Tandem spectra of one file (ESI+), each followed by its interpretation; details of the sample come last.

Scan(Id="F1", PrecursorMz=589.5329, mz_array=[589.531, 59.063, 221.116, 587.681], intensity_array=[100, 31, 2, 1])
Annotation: The ion is C37H69N2O3+. This ion alone may not settle the call. Retention time: 488 s.

Scan(Id="F2", PrecursorMz=475.4152, mz_array=[419.355, 149.060, 475.416, 107.049, 167.071, 163.110, 415.281, 205.122, 121.064, 57.073, 419.250, 363.159, 363.180, 295.190], intensity_array=[100, 73, 64, 49, 30, 13, 6, 5, 4, 3, 3, 2, 2, 2], ann=["C27H47O3+ loss of C4H8", "C9H9O2+", "precursor", "C7H7O+", "C9H11O3+", "", "", "C13H17O2+", "", "", "", "", "", ""])
Annotation: [M+H]+ of C31H54O3; a weak lead is octadecyl 3-(3-tert-butyl-4-hydroxyphenyl)propanoate, CCCCCCCCCCCCCCCCCCOC(=O)CCc1ccc(O)c(C(C)(C)C)c1 or something close to it. Class: Fatty Acyls. (p = 0.58). Retention time: 491 s.
Candidates for C31H54O3 [M+H]+, with the chance of each: octadecyl 3-(3-tert-butyl-4-hydroxyphenyl)propanoate, CCCCCCCCCCCCCCCCCCOC(=O)CCc1ccc(O)c(C(C)(C)C)c1: 0.58; tetradecyl 3-(3,5-ditert-butyl-4-hydroxyphenyl)propanoate, CCCCCCCCCCCCCCOC(=O)CCc1cc(C(C)(C)C)c(O)c(C(C)(C)C)c1: 0.06; octadecan-2-yl 3-(3-tert-butyl-4-hydroxyphenyl)propanoate, CCCCCCCCCCCCCCCCC(C)OC(=O)CCc1ccc(O)c(C(C)(C)C)c1: 0.04; octadecyl 3-(2-tert-butyl-4-hydroxyphenyl)propanoate, CCCCCCCCCCCCCCCCCCOC(=O)CCc1ccc(O)cc1C(C)(C)C: 0.04; something else: 0.28

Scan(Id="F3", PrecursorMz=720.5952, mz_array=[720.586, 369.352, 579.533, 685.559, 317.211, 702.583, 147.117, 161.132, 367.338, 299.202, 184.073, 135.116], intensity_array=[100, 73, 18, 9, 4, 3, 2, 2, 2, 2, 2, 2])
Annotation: Precursor loses H2O + NH3 to 685.559. Candidate ion formulas, none certain: C40H83NO7P+ 0.36; C47H78NO4+ 0.35; C40H82NO9+ 0.26. Retention time: 496 s.

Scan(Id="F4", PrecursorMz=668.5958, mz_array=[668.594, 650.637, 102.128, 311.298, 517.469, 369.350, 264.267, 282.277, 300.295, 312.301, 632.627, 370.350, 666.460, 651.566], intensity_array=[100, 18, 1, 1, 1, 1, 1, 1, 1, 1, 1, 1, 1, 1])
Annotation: The ion is C42H79NNaO3+. This ion alone may not settle the call. Retention time: 489 s.

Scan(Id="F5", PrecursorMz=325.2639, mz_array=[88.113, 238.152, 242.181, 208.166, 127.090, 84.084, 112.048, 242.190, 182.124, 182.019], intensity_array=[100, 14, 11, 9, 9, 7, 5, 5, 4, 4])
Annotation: By mass alone: 88.113 C5H14N+. Candidate ion formulas, none certain: C22H33N2+ 0.29. Retention time: 493 s.

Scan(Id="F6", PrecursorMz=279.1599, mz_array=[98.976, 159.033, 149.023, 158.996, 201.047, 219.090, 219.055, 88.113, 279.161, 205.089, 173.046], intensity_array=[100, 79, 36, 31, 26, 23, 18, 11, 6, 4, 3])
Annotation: Probably not a sample metabolite as such: calcium adduct ion, CaC10H27N2O4+. (p = 0.73). Retention time: 478 s.

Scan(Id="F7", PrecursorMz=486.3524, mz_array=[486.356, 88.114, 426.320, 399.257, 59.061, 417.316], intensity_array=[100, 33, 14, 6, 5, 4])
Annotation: Best ion formula, uncertain: C28H49NNaO4+. This ion alone may not settle the call. Retention time: 478 s.

Scan(Id="F8", PrecursorMz=720.5945, mz_array=[369.352, 720.596, 703.566, 579.535, 335.222, 317.212, 161.132, 243.210], intensity_array=[100, 36, 19, 9, 7, 3, 2, 2], ann=["C27H45+", "precursor", "C47H75O4+ loss of NH3", "C37H71O4+", "C20H31O4+", "", "", ""])
Annotation: Tentatively CCCCCC(O)C=CC1C(=O)C=CC1CC=CCCCC(=O)OC1CCC2(C)C(=CCC3C2CCC2(C)C(C(C)CCCC(C)C)CCC32)C1 (C47H74O4, [M+NH4]+). Class: Steroids and steroid derivatives. (p = 0.62). Retention time: 529 s.
Candidates for C47H74O4 [M+NH4]+, with the chance of each: CCCCCC(O)C=CC1C(=O)C=CC1CC=CCCCC(=O)OC1CCC2(C)C(=CCC3C2CCC2(C)C(C(C)CCCC(C)C)CCC32)C1: 0.62; something else: 0.38

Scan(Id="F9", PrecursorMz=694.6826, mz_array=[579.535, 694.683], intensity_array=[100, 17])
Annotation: Reads as inorganic or metal-containing ion. (p = 0.80). Retention time: 522 s.

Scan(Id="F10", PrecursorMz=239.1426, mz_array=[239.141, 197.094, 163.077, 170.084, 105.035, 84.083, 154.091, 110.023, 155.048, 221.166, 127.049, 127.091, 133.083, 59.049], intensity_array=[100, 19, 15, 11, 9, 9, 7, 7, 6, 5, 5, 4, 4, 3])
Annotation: By mass alone: 59.049 C3H7O+. Retention time: 490 s.

Scan(Id="F11", PrecursorMz=531.4783, mz_array=[475.415, 419.352, 531.478, 149.059, 107.050, 167.070, 163.110, 205.120, 516.471, 219.178, 71.086, 418.280, 449.363, 85.101], intensity_array=[100, 86, 45, 44, 27, 25, 9, 6, 5, 4, 3, 3, 2, 2], ann=["C31H55O3+ loss of C4H8", "C27H47O3+", "precursor", "C9H9O2+", "C7H7O+", "C9H11O3+", "", "", "", "", "", "", "", ""])
Annotation: [M+H]+ of C35H62O3; probably Irganox 1076, CCCCCCCCCCCCCCCCCCOC(=O)CCc1cc(C(C)(C)C)c(O)c(C(C)(C)C)c1 or a near isomer. Class: Fatty Acyls. (p = 0.77). Retention time: 491 s.
Candidates for C35H62O3 [M+H]+, with the chance of each: Irganox 1076, CCCCCCCCCCCCCCCCCCOC(=O)CCc1cc(C(C)(C)C)c(O)c(C(C)(C)C)c1: 0.77; something else: 0.23

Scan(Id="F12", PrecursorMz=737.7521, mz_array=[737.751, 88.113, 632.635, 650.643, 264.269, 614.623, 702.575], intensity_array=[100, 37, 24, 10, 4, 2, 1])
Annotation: By mass alone: 88.113 C5H14N+. Candidate ion formulas, none certain: C47H97N2O3+ 0.38. Retention time: 532 s.

Scan(Id="F13", PrecursorMz=720.6505, mz_array=[579.536, 720.646, 369.350, 100.113, 370.360, 603.589, 352.235, 367.336, 161.132, 351.218, 184.070, 660.502, 603.611, 259.243], intensity_array=[100, 73, 36, 21, 11, 7, 6, 6, 4, 4, 4, 4, 4, 3], ann=["C37H71O4+", "precursor", "C27H45+", "C6H14N+", "", "C44H75+", "", "C27H43+", "C12H17+", "C20H31O5+", "", "", "", ""])
Annotation: Best ion formula, uncertain: C45H86NO5+. This scan alone may not settle the call. (p = 0.77). Retention time: 483 s.
Candidates for C45H85NO5 [M+H]+, with the chance of each: CCCCCCCCC=CCCCCCCCC(=O)OCC(COCCN(CC)CC)OC(=O)CCCCCCCC=CCCCCCCCC: 0.18; something else: 0.82

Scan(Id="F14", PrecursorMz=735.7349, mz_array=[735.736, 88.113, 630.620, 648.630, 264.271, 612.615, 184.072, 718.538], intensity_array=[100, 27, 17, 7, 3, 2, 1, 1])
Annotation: By mass alone: 88.113 C5H14N+. Candidate ion formulas, none certain: C47H95N2O3+ 0.19. Retention time: 506 s.

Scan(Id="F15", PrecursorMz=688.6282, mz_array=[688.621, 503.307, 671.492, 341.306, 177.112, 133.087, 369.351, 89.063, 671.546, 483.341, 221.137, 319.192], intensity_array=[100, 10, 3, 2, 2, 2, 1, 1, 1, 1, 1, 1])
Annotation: Best ion formula, uncertain: C42H83NNaO4+. This ion alone may not settle the call. Retention time: 494 s.

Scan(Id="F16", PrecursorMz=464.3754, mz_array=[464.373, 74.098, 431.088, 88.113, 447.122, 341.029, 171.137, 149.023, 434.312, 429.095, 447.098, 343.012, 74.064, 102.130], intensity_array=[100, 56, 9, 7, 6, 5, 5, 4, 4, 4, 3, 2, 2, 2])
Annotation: Best ion formula, uncertain: C28H50NO4+. This scan alone may not settle the call. Retention time: 473 s.

Scan(Id="F17", PrecursorMz=952.7617, mz_array=[952.759, 575.504, 917.726, 679.495, 661.482, 935.733, 599.504, 631.494, 605.479, 601.517, 625.517, 899.721, 637.480, 293.213], intensity_array=[100, 24, 10, 5, 5, 5, 4, 4, 3, 3, 3, 3, 3, 2], ann=["precursor", "", "", "C41H68NaO6+", "", "C57H100NaO8+ loss of NH3", "", "", "", "", "", "", "C39H66NaO5+", "C18H29O3+"])
Annotation: Best ion formula, uncertain: C57H103NNaO8+. This ion alone may not settle the call. (p = 0.88). Retention time: 517 s.

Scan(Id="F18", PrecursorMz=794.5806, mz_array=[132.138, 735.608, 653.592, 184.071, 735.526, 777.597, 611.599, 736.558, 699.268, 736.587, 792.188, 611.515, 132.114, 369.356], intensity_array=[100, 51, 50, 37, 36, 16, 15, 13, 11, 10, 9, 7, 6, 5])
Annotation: By mass alone: 132.138 C7H18NO+, 132.114 C5H14N3O+. Retention time: 461 s.

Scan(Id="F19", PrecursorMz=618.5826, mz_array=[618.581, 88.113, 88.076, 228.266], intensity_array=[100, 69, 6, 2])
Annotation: Candidate ion formulas, none certain: C40H76NO3+ 0.75. If C40H76NO3+: main product ions: 88.113 C5H14N+, 88.076 C4H10NO+. Retention time: 491 s.

Scan(Id="F20", PrecursorMz=676.6636, mz_array=[658.651, 676.657, 264.268, 640.639, 282.282, 252.272, 656.543, 628.637], intensity_array=[100, 48, 28, 9, 5, 3, 3, 2], ann=["C44H84NO2+ loss of H2O", "precursor", "C18H34N+", "C44H82NO+ loss of 2 H2O", "", "", "", ""])
Annotation: Tentatively the lipid Cer 44:2;O2 (C44H85NO3, [M+H]+). (p = 0.58). Retention time: 534 s.

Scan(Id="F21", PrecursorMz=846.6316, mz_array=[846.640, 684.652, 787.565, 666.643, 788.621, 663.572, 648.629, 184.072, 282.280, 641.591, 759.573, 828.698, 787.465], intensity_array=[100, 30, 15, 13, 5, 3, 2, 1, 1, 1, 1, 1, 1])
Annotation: Best ion formula, uncertain: C48H90NNaO7P+. Retention time: 477 s.

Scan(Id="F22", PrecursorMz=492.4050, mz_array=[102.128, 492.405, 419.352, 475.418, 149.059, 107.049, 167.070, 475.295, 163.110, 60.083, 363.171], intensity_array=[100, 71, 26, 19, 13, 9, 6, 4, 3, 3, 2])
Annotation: Candidate ion formulas, none certain: C30H54NO4+ 0.80. The first would be C30H53NO4 as [M+H]+. If C30H54NO4+: main product ions: 419.352 C27H47O3+, 167.070 C9H11O3+, 149.059 C9H9O2+, 107.049 C7H7O+, 102.128 C6H16N+. Retention time: 491 s.

Scan(Id="F23", PrecursorMz=823.6708, mz_array=[823.665, 764.593, 640.600], intensity_array=[100, 21, 10], ann=["precursor", "C43H84NNaO6P+ loss of C3H9N", ""])
Annotation: Lipid SM 41:1;O2 (C46H93N2O6P, [M+Na]+); chains and positions are not fixed. (p = 0.95). Retention time: 484 s.

Scan(Id="F24", PrecursorMz=548.5067, mz_array=[419.352, 475.415, 149.059, 548.504, 167.070, 531.478, 107.049, 163.111, 205.122, 219.174, 121.065], intensity_array=[100, 80, 66, 48, 43, 27, 27, 14, 9, 8, 3], ann=["C27H47O3+", "C31H55O3+ loss of C4H11N", "C9H9O2+", "precursor", "C9H11O3+", "C35H63O3+ loss of NH3", "C7H7O+", "C11H15O+", "C13H17O2+", "C15H23O+", ""])
Annotation: [M+NH4]+ of C35H62O3; probably Irganox 1076, CCCCCCCCCCCCCCCCCCOC(=O)CCc1cc(C(C)(C)C)c(O)c(C(C)(C)C)c1 or a near isomer. Class: Fatty Acyls. (p = 0.90). Retention time: 488 s.
Candidates for C35H62O3 [M+NH4]+, with the chance of each: Irganox 1076, CCCCCCCCCCCCCCCCCCOC(=O)CCc1cc(C(C)(C)C)c(O)c(C(C)(C)C)c1: 0.41; something else: 0.59

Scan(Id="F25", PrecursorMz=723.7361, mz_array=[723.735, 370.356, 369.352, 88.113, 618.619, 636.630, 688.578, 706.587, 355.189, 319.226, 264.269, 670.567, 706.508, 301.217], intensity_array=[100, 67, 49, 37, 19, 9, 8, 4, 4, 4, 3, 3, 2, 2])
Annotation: Candidate ion formulas, none certain: C46H95N2O3+ 0.50. The first would be C46H94N2O3 as [M+H]+. If C46H95N2O3+: fragment formulas: 636.630 C41H82NO3+, 369.352 C27H45+, 264.269 C18H34N+, 88.113 C5H14N+. Retention time: 519 s.

Scan(Id="F26", PrecursorMz=529.4637, mz_array=[529.461, 259.169, 221.117, 165.054, 473.402, 203.106, 147.044, 277.182, 139.120, 235.168, 219.173, 57.073, 469.302], intensity_array=[100, 20, 18, 15, 9, 7, 7, 4, 1, 1, 1, 1, 1], ann=["precursor", "C17H23O2+", "C13H17O3+", "C9H9O3+", "C31H53O3+ loss of C4H8", "C13H15O2+", "C9H7O2+", "C17H25O3+", "", "C15H23O2+", "", "", ""])
Annotation: [M+H]+ of C35H60O3; a weak lead is CCCCCCCCCCCCCCCCCCOC(=O)C=Cc1cc(C(C)(C)C)c(O)c(C(C)(C)C)c1 or something close to it. (p = 0.67). Retention time: 503 s.
Candidates for C35H60O3 [M+H]+, with the chance of each: CCCCCCCCCCCCCCCCCCOC(=O)C=Cc1cc(C(C)(C)C)c(O)c(C(C)(C)C)c1: 0.67; something else: 0.33

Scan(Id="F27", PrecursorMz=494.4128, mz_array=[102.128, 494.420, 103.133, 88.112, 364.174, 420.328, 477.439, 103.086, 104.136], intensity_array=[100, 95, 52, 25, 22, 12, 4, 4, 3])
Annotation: By mass alone: 102.128 C6H16N+, 88.112 C5H14N+. Retention time: 483 s.

Scan(Id="F28", PrecursorMz=429.3720, mz_array=[429.374, 165.090, 163.111, 383.329, 149.096, 177.089, 88.112, 205.122, 187.115, 191.104, 203.147, 275.200, 373.302, 102.128], intensity_array=[100, 24, 7, 5, 4, 4, 3, 3, 3, 3, 2, 2, 2, 2], ann=["precursor", "C10H13O2+", "C11H15O+", "C27H43O+ loss of C2H6O", "C10H13O+", "", "", "C13H17O2+", "", "", "", "C18H27O2+", "", ""])
Annotation: Best ion formula, uncertain: C29H49O2+. This scan alone may not settle the call. (p = 0.90). Retention time: 478 s.

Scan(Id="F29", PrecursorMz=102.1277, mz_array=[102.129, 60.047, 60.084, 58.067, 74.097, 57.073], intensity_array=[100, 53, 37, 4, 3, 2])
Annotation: Best ion formula, uncertain: C6H16N+. Retention time: 470 s.

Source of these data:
Organism or sample type: Rattus norvegicus
Run details: method: RP LC-QTOF; material: plasma
Data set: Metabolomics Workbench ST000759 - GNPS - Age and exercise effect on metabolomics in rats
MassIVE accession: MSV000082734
